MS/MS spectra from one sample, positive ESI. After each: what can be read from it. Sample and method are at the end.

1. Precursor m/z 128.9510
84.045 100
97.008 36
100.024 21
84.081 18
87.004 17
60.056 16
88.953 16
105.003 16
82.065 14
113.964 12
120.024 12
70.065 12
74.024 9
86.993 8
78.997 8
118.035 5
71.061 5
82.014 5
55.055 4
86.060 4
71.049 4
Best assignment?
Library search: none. No confident formula. RT = 0.3 min

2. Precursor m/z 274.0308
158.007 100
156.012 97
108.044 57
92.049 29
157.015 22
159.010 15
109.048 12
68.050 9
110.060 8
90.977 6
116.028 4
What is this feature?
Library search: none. No confident formula. By mass alone: 108.044 C6H6NO+, 92.049 C6H6N+, 68.050 C4H6N+. RT = 2.5 min

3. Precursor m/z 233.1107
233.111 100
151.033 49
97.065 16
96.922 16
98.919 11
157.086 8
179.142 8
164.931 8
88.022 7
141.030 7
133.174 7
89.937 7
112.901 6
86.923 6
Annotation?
Best ion formula, uncertain: C13H17N2S+. This spectrum alone may not be enough to confirm it. RT = 3.7 min

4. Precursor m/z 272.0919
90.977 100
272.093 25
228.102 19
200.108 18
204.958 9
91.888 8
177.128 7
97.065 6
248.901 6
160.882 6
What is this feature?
Best ion formula, uncertain: C15H14NO4+. This ion alone may not settle the call. Some main peaks are unassigned, so the spectrum may be mixed. RT = 3.8 min

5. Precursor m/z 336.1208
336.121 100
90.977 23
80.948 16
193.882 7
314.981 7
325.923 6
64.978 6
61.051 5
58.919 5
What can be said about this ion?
Ion formula C18H19NNaO4+; adduct and structure open. This ion alone may not settle the call. RT = 4.8 min

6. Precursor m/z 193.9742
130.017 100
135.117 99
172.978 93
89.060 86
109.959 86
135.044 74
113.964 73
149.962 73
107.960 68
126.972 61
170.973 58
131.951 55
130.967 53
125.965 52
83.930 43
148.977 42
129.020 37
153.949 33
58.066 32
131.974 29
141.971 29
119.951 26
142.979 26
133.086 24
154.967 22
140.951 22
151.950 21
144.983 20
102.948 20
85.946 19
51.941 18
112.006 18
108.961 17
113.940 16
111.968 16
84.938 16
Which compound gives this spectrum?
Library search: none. No confident formula. RT = 8.5 min
